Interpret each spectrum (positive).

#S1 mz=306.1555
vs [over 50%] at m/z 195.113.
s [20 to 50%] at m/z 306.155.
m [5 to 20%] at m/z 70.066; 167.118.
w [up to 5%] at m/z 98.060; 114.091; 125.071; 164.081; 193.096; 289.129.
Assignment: Best ion formula, uncertain: C14H20N5O3+. tR 4.5 min.
Peak formulas, by exact mass: 306.155 = C14H20N5O3+ (precursor); 195.113 = C10H15N2O2+; 167.118 = C9H15N2O+; 70.066 = C4H8N+

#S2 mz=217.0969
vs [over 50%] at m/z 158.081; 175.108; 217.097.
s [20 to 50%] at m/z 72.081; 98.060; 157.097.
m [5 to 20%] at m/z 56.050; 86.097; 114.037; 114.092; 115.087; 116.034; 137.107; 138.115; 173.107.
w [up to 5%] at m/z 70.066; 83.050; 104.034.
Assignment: Small ions: 115.087 C5H11N2O+, 114.092 C6H12NO+, 98.060 C5H8NO+, 86.097 C5H12N+, 72.081 C4H10N+. tR 4.5 min.

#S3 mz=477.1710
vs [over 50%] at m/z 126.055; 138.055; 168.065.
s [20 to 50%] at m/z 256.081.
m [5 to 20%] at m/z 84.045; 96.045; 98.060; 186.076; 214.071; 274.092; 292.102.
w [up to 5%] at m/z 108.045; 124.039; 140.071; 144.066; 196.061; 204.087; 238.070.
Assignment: Tentatively alpha-Neup5Ac-(2->6)-Glcp, CC(=O)NC1C(O)OC(COC2(C(=O)O)CC(O)C(NC(C)=O)C(C(O)C(O)CO)O2)C(O)C1O or a related isomer (C19H32N2O14, [M+H-2H2O]+). Likely class: Organooxygen compounds. tR 4.5 min.
Peak formulas, by exact mass: 214.071 = C9H12NO5+; 196.061 = C9H10NO4+; 186.076 = C8H12NO4+; 168.065 = C8H10NO3+; 138.055 = C7H8NO2+; 126.055 = C6H8NO2+; 124.039 = C6H6NO2+; 98.060 = C5H8NO+; 96.045 = C5H6NO+; 84.045 = C4H6NO+
Candidates for C19H32N2O14 [M+H-2H2O]+, with the chance of each: 40% alpha-Neup5Ac-(2->6)-Glcp, CC(=O)NC1C(O)OC(COC2(C(=O)O)CC(O)C(NC(C)=O)C(C(O)C(O)CO)O2)C(O)C1O; 7% CC(=O)NC1C(OC2CC(O)(C(=O)O)OC(C(O)C(O)CO)C2NC(C)=O)OC(CO)C(O)C1O; 4% CC(=O)NC(C=O)C(OC(=O)C1(O)CC(O)C(NC(C)=O)C(C(O)C(O)CO)O1)C(O)C(O)CO; 4% CC(=O)NC1C(OC2(C(=O)O)CC(O)C(NC(C)=O)C(C(O)C(O)CO)O2)OC(CO)C(O)C1O; 4% Neu5Ac-(alpha-2->3)-GalpNAc, CC(=O)NC1C(O)CC(OC2C(O)C(CO)OC(O)C2NC(C)=O)(C(=O)O)OC1C(O)C(O)CO; 41% not listed

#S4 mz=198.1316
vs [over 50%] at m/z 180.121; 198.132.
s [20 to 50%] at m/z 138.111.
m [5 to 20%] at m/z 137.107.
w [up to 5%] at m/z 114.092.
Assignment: Composition C10H17N2O2+; not identified further. The selected precursor is its M+1 isotope peak. tR 4.6 min.

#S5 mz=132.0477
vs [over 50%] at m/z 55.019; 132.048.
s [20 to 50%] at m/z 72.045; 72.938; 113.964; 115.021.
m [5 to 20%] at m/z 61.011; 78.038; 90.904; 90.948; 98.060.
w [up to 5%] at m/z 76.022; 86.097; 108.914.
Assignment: Best ion formula, uncertain: C5H10NOS+. Possibly formed in the source. tR 4.6 min.
Peak formulas, by exact mass: 132.048 = C5H10NOS+ (precursor); 115.021 = C5H7OS+ (NH3 lost); 98.060 = C5H8NO+ (H2S lost); 78.038 = C2H8NS+ (C3H2O lost); 72.045 = C3H6NO+ (C2H4S lost); 61.011 = C2H5S+ (C3H5NO lost); 55.019 = C3H3O+ (C2H7NS lost)

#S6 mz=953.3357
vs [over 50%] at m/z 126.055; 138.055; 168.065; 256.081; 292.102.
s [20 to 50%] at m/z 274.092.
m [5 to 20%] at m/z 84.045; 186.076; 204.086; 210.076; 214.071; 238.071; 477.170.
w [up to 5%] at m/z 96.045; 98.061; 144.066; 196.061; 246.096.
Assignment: Small ions: 138.055 C7H8NO2+, 126.055 C6H8NO2+, 84.045 C4H6NO+. tR 4.6 min.

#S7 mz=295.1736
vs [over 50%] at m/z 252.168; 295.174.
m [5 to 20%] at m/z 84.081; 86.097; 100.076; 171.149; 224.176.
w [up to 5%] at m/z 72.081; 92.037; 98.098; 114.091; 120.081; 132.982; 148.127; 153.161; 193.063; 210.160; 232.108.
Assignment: Best ion formula, uncertain: C12H24N4NaO3+. This ion alone may not settle the call. tR 4.6 min.

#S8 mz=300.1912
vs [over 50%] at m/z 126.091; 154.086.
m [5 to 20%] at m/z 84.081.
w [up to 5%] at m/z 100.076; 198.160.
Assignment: Likely formula C14H25N3O4 ([M+H]+, ion C14H26N3O4+). tR 4.6 min.
Peak formulas, by exact mass: 154.086 = C8H12NO2+; 126.091 = C7H12NO+; 84.081 = C5H10N+

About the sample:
Source: Caenorhabditis elegans
Instrument: Q Exactive HF
Study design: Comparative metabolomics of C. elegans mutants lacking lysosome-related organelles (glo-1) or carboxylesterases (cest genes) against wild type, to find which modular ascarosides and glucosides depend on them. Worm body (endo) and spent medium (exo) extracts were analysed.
This injection: material: spent medium (exo-metabolome); method: MS2 acquisition: top5; genotype: wild type (N2)
Title: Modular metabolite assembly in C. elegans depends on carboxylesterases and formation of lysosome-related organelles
